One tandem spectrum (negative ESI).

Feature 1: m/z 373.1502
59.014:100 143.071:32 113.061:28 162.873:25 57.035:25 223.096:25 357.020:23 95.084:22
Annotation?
Ion formula probably C17H25O9-. This scan alone may not settle the call. (p = 0.89) The spectrum may be mixed. Observed at 381 s. CE 30.
Annotated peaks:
- m/z 57.035 C3H5O-
- m/z 59.014 C2H3O2-
- m/z 113.061 C6H9O2-
- m/z 143.071 C7H11O3-

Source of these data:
Acquired on: Thermo Orbitrap ID-X Tribrid
Run type: pooled QC
Method: negative mode lipidomics, C18
This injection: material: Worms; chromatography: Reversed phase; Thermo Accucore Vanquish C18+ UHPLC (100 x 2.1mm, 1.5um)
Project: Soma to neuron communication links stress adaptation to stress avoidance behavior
